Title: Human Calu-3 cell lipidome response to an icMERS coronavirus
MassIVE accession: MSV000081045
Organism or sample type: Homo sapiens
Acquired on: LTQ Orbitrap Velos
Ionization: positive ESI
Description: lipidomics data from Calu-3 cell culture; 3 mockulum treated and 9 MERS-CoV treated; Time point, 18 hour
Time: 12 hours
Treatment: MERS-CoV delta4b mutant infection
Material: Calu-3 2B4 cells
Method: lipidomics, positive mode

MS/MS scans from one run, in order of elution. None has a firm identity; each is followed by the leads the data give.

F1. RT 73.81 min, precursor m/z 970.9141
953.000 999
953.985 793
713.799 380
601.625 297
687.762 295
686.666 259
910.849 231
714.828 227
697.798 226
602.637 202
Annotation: Best ion formula, uncertain: C63H120NO5+.

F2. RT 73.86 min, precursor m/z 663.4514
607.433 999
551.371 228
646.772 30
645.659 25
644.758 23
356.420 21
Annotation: The ion is C42H64O4P+. A better scan would help confirm this.

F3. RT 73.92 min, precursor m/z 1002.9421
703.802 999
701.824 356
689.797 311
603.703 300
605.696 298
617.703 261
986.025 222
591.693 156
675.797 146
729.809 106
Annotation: Best ion formula, uncertain: C64H124NO6+. A better scan would help confirm this.

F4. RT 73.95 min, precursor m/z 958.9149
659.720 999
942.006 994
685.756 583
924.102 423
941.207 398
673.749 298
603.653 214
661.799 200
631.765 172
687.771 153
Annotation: Best ion formula, uncertain: C62H120NO5+. A better scan would help confirm this.

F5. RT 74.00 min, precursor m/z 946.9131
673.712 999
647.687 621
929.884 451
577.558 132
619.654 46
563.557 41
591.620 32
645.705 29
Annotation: Best ion formula, uncertain: C61H120NO5+. A better scan would help confirm this. Estimated probability 0.90.

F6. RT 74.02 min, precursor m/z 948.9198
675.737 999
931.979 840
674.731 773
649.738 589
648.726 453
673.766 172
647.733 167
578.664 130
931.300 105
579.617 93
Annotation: Best ion formula, uncertain: C61H120NO5+. The selected precursor is its M+2 isotope peak.

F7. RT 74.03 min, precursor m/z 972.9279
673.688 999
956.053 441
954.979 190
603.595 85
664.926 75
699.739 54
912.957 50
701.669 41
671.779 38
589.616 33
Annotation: Best ion formula, uncertain: C63H122NO5+.

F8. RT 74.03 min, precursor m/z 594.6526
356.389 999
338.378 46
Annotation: The ion is C40H84NO+. A better scan would help confirm this. Estimated probability 0.94.

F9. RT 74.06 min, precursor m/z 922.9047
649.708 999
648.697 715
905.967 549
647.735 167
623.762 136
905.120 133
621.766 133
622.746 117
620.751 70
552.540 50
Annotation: Best ion formula, uncertain: C59H118NO5+. The selected precursor is its M+2 isotope peak.

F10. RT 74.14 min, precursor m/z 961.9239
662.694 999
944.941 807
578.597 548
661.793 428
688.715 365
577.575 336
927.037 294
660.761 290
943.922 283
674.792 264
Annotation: Best ion formula, uncertain: C61H121N2O5+. This ion alone may not settle the call.

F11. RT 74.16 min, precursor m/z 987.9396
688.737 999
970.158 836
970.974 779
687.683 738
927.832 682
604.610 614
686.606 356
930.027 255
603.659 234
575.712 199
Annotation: Best ion formula, uncertain: C63H123N2O5+. This ion alone may not settle the call.

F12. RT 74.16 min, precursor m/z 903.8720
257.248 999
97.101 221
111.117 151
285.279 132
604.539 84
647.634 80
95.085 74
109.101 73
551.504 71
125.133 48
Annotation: Fragments: 257.248 C16H33O2+, 111.117 C8H15+, 97.101 C7H13+. Best ion formula, uncertain: C59H115O5+.

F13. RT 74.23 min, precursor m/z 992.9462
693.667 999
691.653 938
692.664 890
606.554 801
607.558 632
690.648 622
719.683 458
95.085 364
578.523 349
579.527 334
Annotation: Best ion formula, uncertain: C63H124NO6+. The selected precursor is its M+2 isotope peak.

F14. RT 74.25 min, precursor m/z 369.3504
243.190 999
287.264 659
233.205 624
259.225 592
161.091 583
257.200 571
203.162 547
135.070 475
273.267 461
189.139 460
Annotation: The ion is C27H45+. A better scan would help confirm this. Much of the strong signal is not assigned to this ion.

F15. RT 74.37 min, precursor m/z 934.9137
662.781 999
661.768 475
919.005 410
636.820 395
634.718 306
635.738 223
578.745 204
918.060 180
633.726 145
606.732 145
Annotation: Best ion formula, uncertain: C60H120NO5+. A better scan would help confirm this.

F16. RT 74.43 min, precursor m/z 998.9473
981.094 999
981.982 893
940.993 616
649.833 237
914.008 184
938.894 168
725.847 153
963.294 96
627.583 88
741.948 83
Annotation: The ion is C65H124NO5+. A better scan would help confirm this.

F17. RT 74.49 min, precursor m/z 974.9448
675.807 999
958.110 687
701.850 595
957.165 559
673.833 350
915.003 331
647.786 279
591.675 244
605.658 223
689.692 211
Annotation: Best ion formula, uncertain: C63H124NO5+.

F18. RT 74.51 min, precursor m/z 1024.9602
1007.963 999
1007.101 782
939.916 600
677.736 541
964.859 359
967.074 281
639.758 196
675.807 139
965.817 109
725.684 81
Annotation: Best ion formula, uncertain: C67H126NO5+.

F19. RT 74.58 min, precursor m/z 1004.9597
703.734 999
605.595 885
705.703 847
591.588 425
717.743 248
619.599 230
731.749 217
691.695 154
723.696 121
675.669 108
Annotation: Best ion formula, uncertain: C64H126NO6+. A better scan would help confirm this.

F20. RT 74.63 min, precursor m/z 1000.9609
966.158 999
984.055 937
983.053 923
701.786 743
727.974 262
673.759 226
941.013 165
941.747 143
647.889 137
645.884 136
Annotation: Best ion formula, uncertain: C65H126NO5+. A better scan would help confirm this.

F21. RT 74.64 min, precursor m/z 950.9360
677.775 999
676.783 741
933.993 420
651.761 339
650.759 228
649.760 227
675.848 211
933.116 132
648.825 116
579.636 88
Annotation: Best ion formula, uncertain: C61H122NO5+. The selected precursor is its M+2 isotope peak.

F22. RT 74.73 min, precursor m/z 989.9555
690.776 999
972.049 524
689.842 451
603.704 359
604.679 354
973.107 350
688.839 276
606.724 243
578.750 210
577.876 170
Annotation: Best ion formula, uncertain: C63H125N2O5+. This ion alone may not settle the call.

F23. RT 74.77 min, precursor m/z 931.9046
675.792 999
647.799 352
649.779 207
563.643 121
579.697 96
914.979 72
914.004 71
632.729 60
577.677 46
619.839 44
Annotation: Best ion formula, uncertain: C61H119O5+. A better scan would help confirm this.

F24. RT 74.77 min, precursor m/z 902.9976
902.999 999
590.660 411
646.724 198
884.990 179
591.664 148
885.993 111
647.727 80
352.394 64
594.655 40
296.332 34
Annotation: Precursor loses H2O to 884.990. Best ion formula, uncertain: C62H128NO+. Estimated probability 0.57.
Chance of each structure for C62H127NO [M+H]+: 17% CCCCCCCCCCCCCCCCCCCCCC[N+]([O-])(CCCCCCCCCCCCCCCCCC)CCCCCCCCCCCCCCCCCCCCCC (in silico); 83% not listed

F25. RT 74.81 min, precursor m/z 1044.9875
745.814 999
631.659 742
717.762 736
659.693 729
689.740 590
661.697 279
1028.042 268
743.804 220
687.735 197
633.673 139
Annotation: Best ion formula, uncertain: C67H130NO6+.

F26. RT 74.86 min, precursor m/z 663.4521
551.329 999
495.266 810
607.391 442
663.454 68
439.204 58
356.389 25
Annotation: Precursor loses C4H8 to 607.391. Fragment formulas: 607.391 C38H56O4P+, 551.329 C34H48O4P+, 495.266 C30H40O4P+, 439.204 C26H32O4P+. Tentatively Tris(2,4-di-tert-butylphenyl)phosphate, CC(C)(C)c1ccc(OP(=O)(Oc2ccc(C(C)(C)C)cc2C(C)(C)C)Oc2ccc(C(C)(C)C)cc2C(C)(C)C)c(C(C)(C)C)c1 (C42H63O4P, [M+H]+). Likely class: Organic phosphoric acids and derivatives. Estimated probability 0.54.
Chance of each structure for C42H63O4P [M+H]+: 54% Tris(2,4-di-tert-butylphenyl)phosphate, CC(C)(C)c1ccc(OP(=O)(Oc2ccc(C(C)(C)C)cc2C(C)(C)C)Oc2ccc(C(C)(C)C)cc2C(C)(C)C)c(C(C)(C)C)c1; 4% tris(3,5-ditert-butylphenyl) phosphate, CC(C)(C)c1cc(OP(=O)(Oc2cc(C(C)(C)C)cc(C(C)(C)C)c2)Oc2cc(C(C)(C)C)cc(C(C)(C)C)c2)cc(C(C)(C)C)c1; 42% not listed

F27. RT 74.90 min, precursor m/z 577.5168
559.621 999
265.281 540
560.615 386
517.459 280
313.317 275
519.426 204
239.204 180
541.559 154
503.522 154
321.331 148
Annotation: The ion is C37H69O4+. A better scan would help confirm this.

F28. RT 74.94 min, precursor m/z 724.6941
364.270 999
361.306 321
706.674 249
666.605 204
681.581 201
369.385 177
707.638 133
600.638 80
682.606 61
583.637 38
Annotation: Best ion formula, uncertain: C49H90NO2+. A better scan would help confirm this. Much of the strong signal is not assigned to this ion.

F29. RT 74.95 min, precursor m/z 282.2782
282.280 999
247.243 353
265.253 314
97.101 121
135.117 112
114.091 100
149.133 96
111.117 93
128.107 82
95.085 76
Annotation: Precursor loses NH3 to 265.253, H2O + NH3 to 247.243. Assigned ions: 265.253 C18H33O+, 247.243 C18H31+, 135.117 C10H15+, 97.101 C7H13+. A weak lead: FA 18:1 amide, C18H35NO, [M+H]+. Estimated probability 0.61.

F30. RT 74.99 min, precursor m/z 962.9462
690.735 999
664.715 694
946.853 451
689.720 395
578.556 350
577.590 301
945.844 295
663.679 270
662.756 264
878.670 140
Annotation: Best ion formula, uncertain: C62H124NO5+. A better scan would help confirm this.

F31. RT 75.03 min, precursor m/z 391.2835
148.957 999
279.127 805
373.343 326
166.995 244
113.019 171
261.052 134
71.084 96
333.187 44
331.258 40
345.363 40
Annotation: Best ion formula, uncertain: C24H39O4+. A better scan would help confirm this. Much of the strong signal is not assigned to this ion.

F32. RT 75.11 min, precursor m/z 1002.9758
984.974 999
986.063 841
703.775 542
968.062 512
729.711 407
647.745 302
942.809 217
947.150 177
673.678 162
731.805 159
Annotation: Best ion formula, uncertain: C65H128NO5+.

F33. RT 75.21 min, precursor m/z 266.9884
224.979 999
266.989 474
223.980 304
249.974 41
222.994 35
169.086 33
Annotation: Likely inorganic or metal-containing ion. Estimated probability 0.80.

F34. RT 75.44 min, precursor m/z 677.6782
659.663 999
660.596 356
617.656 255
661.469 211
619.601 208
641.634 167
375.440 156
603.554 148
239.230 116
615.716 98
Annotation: Best ion formula, uncertain: C45H89O3+. A better scan would help confirm this.
